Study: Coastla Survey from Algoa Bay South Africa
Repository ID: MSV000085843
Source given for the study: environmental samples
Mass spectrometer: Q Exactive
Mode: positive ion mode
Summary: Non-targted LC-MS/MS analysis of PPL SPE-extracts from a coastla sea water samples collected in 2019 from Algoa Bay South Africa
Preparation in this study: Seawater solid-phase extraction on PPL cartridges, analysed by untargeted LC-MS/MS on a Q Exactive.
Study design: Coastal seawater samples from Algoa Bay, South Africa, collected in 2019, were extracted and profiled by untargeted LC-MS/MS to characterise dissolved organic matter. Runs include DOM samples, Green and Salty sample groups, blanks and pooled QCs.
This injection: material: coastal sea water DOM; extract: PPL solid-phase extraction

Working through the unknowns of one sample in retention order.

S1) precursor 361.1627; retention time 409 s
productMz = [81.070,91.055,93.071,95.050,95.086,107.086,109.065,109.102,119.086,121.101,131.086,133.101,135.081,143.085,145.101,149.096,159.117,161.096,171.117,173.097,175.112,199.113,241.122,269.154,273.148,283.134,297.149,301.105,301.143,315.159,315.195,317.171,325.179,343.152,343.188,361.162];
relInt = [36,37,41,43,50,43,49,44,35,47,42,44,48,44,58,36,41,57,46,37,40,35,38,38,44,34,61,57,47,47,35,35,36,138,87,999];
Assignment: Neutral losses: H2O to 343.152, CH2O2 to 315.159, C2H4O2 to 301.143, CH2O2 + H2O to 297.149. Low-mass fragments fit 171.117 C13H15+, 149.096 C10H13O+, 145.101 C11H13+, 143.085 C11H11+, 135.081 C9H11O+, 133.101 C10H13+, 131.086 C10H11+, 121.101 C9H13+, 119.086 C9H11+, 109.102 C8H13+, 109.065 C7H9O+, 107.086 C8H11+, 95.086 C7H11+, 95.050 C6H7O+, 93.071 C7H9+, 91.055 C7H7+, 81.070 C6H9+.

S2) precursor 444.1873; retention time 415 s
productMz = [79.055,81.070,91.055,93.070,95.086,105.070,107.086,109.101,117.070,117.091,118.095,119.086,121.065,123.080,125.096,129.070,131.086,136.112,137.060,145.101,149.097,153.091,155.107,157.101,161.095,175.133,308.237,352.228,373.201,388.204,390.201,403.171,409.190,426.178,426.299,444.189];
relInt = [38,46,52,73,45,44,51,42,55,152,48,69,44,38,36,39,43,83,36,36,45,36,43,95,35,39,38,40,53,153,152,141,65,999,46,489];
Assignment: Formula candidates: C20H30NO10+ (score 0.37, explains 66%). Neutral losses: H2O to 426.178. Low-mass fragments fit 157.101 C12H13+, 136.112 C9H14N+, 119.086 C9H11+, 117.091 C6H13O2+, 117.070 C9H9+, 107.086 C8H11+, 93.070 C7H9+, 91.055 C7H7+.

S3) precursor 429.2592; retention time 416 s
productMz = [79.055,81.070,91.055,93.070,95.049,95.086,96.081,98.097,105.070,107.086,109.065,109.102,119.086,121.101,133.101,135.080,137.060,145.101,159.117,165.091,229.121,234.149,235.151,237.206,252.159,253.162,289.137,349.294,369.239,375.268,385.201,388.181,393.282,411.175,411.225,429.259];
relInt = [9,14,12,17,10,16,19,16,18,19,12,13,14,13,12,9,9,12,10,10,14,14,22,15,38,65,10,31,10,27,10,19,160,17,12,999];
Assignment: Neutral losses: HPO3 to 349.294. Low-mass fragments fit 159.117 C12H15+, 145.101 C11H13+, 135.080 C9H11O+, 133.101 C10H13+, 121.101 C9H13+, 119.086 C9H11+, 109.102 C8H13+, 109.065 C7H9O+, 107.086 C8H11+, 105.070 C8H9+, 98.097 C6H12N+, 96.081 C6H10N+, 95.086 C7H11+, 95.049 C6H7O+, 93.070 C7H9+, 91.055 C7H7+, 81.070 C6H9+, 79.055 C6H7+.

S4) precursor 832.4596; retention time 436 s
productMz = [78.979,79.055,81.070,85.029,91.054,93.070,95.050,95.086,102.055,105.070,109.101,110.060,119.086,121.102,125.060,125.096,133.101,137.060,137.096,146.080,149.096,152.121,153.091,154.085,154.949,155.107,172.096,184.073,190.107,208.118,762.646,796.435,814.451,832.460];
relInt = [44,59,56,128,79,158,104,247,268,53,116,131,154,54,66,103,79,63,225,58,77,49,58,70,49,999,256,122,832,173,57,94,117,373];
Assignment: Neutral losses: H2O to 814.451. Low-mass fragments fit 155.107 C9H15O2+, 149.096 C10H13O+, 137.096 C9H13O+, 125.096 C8H13O+, 125.060 C7H9O2+, 121.102 C9H13+, 119.086 C9H11+, 110.060 C6H8NO+, 109.101 C8H13+, 105.070 C8H9+, 102.055 C4H8NO2+, 95.086 C7H11+, 95.050 C6H7O+, 93.070 C7H9+, 91.054 C7H7+, 85.029 C4H5O2+, 81.070 C6H9+, 79.055 C6H7+.

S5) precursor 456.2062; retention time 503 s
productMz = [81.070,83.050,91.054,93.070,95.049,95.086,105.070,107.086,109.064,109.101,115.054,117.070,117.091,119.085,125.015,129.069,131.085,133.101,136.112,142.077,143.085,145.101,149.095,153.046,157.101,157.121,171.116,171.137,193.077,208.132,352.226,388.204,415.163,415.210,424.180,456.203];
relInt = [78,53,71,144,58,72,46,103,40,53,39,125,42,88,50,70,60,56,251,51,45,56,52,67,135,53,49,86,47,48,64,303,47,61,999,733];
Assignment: Low-mass fragments fit 157.101 C12H13+, 136.112 C9H14N+, 133.101 C10H13+, 109.101 C8H13+, 107.086 C8H11+, 95.086 C7H11+, 95.049 C6H7O+, 93.070 C7H9+, 91.054 C7H7+, 83.050 C5H7O+, 81.070 C6H9+.

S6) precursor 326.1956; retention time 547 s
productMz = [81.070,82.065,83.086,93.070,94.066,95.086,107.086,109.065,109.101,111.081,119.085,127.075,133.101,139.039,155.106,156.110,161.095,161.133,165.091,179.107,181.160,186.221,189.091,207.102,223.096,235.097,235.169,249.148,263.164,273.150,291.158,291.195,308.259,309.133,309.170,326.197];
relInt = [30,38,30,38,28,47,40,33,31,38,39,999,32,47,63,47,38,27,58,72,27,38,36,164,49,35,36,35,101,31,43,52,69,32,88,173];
ion = ["","","","","","C7H11+","","","","","","C7H11O2+","","C7H7O3+","C9H15O2+","","","","C10H13O2+","C11H15O2+","","","","C12H15O3+","C12H15O4+","","","","C16H23O3+ loss of CH5NO2","","","","","","C17H25O5+ loss of NH3","C17H28NO5+ (precursor)"]
Assignment: C17H28NO5+; most likely C17H24O5 as [M+NH4]+. No structure assigned.

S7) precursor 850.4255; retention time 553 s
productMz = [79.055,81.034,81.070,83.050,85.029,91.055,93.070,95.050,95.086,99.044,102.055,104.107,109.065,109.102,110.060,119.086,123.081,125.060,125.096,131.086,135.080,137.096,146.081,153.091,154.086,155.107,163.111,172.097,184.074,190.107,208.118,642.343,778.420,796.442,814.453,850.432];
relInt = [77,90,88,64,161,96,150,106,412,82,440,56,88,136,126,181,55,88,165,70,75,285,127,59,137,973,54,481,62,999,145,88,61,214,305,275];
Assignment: Neutral losses: HCl to 814.453. Low-mass fragments fit 172.097 C8H14NO3+, 155.107 C9H15O2+, 154.086 C8H12NO2+, 153.091 C9H13O2+, 146.081 C6H12NO3+, 135.080 C9H11O+, 131.086 C10H11+, 125.096 C8H13O+, 125.060 C7H9O2+, 123.081 C8H11O+, 119.086 C9H11+, 110.060 C6H8NO+, 109.102 C8H13+, 109.065 C7H9O+, 104.107 C5H14NO+, 102.055 C4H8NO2+, 99.044 C5H7O2+, 95.086 C7H11+, 95.050 C6H7O+, 93.070 C7H9+, 91.055 C7H7+, 85.029 C4H5O2+, 83.050 C5H7O+, 81.070 C6H9+, 81.034 C5H5O+, 79.055 C6H7+.

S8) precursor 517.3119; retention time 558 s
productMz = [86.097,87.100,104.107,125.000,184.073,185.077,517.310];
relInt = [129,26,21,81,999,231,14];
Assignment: Ion formula probably C26H47NO7P+. What was isolated is the M+1 isotope of that ion.
